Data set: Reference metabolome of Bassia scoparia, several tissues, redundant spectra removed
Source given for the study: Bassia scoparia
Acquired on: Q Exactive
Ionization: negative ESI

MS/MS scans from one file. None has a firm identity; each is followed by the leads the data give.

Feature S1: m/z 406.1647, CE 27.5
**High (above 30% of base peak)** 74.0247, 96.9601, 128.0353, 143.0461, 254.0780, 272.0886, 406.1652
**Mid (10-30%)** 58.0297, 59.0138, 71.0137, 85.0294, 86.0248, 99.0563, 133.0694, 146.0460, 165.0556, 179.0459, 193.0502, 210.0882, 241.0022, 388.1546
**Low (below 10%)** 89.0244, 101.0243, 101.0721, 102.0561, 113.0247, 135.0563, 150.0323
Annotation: Precursor loses H2O to 388.1546. Tentatively CCCCCC(O)SCC(NC(=O)CCC(N)C(=O)O)C(=O)NCC(=O)O or a related isomer (C16H29N3O7S, [M-H]-). Likely class: Carboxylic acids and derivatives. (p = 0.52)

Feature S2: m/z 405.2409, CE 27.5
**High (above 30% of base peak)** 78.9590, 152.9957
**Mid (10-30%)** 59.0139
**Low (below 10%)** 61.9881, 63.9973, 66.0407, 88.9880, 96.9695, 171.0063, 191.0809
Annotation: Fragments with one fitting formula: 59.0139 C2H3O2-. Formula candidates: C20H38O6P- (80% of fragment height). Top candidate: [M-H]- of C20H39O6P.

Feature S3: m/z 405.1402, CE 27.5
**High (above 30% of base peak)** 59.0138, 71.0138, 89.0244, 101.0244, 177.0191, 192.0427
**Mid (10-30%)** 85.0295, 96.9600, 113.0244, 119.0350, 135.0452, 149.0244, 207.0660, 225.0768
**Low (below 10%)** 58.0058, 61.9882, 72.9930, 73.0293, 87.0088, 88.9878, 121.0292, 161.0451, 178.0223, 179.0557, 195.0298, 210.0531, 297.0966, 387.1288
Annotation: Precursor loses C6H12O6 to 225.0768. Tentatively COc1cc(C(O)C(O)COC2OC(CO)C(O)C(O)C2O)cc(OC)c1O or a related isomer (C17H26O11, [M-H]-). (p = 0.51).
Structure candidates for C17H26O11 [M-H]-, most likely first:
  0.16 COc1cc(C(O)C(O)COC2OC(CO)C(O)C(O)C2O)cc(OC)c1O
  0.84 none of these

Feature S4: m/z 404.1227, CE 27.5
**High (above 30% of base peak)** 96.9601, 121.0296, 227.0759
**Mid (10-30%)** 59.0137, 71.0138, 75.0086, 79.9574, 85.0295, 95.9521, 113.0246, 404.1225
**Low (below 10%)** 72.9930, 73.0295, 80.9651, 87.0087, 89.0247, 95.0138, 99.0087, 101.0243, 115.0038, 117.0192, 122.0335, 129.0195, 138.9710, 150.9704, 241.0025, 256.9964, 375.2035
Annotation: Fragments with one fitting formula: 113.0246 C5H5O3-, 99.0087 C4H3O3-, 87.0087 C3H3O3-, 85.0295 C4H5O2-, 75.0086 C2H3O3-, 72.9930 C2HO3-, 71.0138 C3H3O2-, 59.0137 C2H3O2-.

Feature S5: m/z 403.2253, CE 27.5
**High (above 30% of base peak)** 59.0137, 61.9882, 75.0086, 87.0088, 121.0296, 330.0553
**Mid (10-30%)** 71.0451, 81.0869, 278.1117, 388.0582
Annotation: Fragments with one fitting formula: 87.0088 C3H3O3-, 75.0086 C2H3O3-, 59.0137 C2H3O2-. Formula candidates: C22H31N2O5- (62% of fragment height).

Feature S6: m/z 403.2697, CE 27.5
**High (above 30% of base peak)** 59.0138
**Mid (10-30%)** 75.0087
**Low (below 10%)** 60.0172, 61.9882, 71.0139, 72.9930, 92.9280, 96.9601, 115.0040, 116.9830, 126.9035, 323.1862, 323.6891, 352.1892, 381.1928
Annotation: Fragments with one fitting formula: 75.0087 C2H3O3-, 59.0138 C2H3O2-. Formula candidates: C21H39O7- (66% of fragment height).

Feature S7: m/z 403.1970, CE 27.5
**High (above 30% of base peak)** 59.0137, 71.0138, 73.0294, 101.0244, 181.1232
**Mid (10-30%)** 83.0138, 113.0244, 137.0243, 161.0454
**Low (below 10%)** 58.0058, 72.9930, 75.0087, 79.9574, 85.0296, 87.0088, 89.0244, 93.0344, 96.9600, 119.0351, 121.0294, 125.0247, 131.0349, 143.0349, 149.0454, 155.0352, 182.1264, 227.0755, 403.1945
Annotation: Ion C19H31O9-, likely [M-H]- of C19H32O9; structure open. (p = 0.88)

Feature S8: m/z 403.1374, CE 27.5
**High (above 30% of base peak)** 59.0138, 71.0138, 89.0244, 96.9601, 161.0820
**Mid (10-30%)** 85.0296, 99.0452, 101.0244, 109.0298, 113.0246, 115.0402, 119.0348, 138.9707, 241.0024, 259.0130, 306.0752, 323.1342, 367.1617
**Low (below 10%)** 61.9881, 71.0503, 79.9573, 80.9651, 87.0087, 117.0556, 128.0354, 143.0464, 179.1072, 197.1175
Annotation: Precursor loses HCl to 367.1617. Fragments with one fitting formula: 161.0820 C7H13O4-, 115.0402 C5H7O3-, 113.0246 C5H5O3-, 101.0244 C4H5O3-, 99.0452 C5H7O2-, 89.0244 C3H5O3-, 71.0138 C3H3O2-, 59.0138 C2H3O2-.

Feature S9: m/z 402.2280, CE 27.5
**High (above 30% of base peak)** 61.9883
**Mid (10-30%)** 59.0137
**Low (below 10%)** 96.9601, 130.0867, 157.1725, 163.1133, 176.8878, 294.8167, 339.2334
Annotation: Fragments with one fitting formula: 163.1133 C11H15O-, 59.0137 C2H3O2-. Formula candidates: C23H32NO5- (65% of fragment height).

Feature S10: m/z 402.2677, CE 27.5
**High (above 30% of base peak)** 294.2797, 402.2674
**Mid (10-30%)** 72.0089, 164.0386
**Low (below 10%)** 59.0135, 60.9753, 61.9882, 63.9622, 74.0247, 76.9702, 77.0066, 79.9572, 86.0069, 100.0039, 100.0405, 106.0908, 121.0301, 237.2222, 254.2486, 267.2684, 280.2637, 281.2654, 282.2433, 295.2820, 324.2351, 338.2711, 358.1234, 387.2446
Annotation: Ion C21H40NO4S-, likely [M-H]- of C21H41NO4S; structure open. Likely class: Carboxylic acids and derivatives. (p = 0.99)

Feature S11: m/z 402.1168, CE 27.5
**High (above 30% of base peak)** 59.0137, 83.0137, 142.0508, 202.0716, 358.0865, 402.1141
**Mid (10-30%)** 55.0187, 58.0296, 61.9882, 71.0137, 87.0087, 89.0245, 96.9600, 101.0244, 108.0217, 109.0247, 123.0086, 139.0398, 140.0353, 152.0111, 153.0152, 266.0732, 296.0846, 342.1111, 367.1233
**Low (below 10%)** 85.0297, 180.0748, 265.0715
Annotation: Fragments with one fitting formula: 142.0508 C6H8NO3-, 89.0245 C3H5O3-, 87.0087 C3H3O3-, 83.0137 C4H3O2-, 71.0137 C3H3O2-, 59.0137 C2H3O2-, 58.0296 C2H4NO-, 55.0187 C3H3O-.

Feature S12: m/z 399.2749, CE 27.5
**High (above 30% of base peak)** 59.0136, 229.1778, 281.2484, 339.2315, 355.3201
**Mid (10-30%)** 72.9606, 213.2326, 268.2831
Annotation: Tentative composition C22H39O6-.

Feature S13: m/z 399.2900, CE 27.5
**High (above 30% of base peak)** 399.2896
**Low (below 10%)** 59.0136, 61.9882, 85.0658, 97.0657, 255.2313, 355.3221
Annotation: Fragments with one fitting formula: 97.0657 C6H9O-, 85.0658 C5H9O-, 59.0136 C2H3O2-.

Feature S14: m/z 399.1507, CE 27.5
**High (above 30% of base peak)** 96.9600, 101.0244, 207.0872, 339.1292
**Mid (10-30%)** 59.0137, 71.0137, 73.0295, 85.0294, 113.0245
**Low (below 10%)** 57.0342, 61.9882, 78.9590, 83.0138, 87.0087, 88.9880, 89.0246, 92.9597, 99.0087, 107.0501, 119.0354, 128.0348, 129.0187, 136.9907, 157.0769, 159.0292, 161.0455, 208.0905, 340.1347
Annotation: Precursor loses C2H4O2 to 339.1292. Ion C15H27O12-, likely [M+CH3COO]- of C13H24O10; structure open. Likely class: Organooxygen compounds. (p = 0.90)

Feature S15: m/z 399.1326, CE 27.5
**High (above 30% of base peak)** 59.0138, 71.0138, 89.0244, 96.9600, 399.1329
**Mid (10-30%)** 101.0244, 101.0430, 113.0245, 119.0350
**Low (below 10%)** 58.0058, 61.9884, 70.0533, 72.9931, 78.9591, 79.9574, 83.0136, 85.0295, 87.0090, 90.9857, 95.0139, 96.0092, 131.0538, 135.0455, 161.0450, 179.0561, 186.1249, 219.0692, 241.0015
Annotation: Fragments with one fitting formula: 119.0350 C4H7O4-, 113.0245 C5H5O3-, 101.0244 C4H5O3-, 89.0244 C3H5O3-, 87.0090 C3H3O3-, 85.0295 C4H5O2-, 71.0138 C3H3O2-, 59.0138 C2H3O2-.

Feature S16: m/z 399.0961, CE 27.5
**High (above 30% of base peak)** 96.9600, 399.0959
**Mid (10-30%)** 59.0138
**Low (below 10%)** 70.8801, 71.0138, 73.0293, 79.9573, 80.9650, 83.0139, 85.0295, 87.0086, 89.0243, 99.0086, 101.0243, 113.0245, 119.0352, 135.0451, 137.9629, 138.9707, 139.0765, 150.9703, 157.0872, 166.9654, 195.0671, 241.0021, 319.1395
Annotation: Precursor loses SO3 to 319.1395. Fragments with one fitting formula: 113.0245 C5H5O3-, 101.0243 C4H5O3-, 89.0243 C3H5O3-, 71.0138 C3H3O2-, 59.0138 C2H3O2-.

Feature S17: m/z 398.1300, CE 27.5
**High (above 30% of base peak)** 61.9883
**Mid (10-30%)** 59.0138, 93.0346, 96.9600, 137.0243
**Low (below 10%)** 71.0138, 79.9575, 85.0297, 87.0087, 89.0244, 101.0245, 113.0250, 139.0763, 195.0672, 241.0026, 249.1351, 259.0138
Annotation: Fragments with one fitting formula: 137.0243 C7H5O3-, 93.0346 C6H5O-, 59.0138 C2H3O2-. Formula candidates: C14H24NO12- (78% of fragment height).

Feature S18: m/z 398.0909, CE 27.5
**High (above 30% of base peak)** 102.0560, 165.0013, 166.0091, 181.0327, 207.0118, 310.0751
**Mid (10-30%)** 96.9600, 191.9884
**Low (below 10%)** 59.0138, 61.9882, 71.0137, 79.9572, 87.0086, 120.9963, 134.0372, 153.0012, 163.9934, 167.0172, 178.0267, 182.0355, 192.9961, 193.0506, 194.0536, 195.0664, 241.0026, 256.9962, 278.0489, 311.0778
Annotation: Fragments with one fitting formula: 102.0560 C4H8NO2-, 59.0138 C2H3O2-.

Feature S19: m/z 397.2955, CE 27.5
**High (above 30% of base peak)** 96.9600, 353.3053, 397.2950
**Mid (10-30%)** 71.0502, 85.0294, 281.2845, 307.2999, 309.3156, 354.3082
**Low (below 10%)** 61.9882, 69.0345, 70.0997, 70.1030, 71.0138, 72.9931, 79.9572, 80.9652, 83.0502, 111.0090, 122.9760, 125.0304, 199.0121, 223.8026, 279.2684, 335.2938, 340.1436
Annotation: Precursor loses CO2 to 353.3053. Tentative composition C23H41O5-.
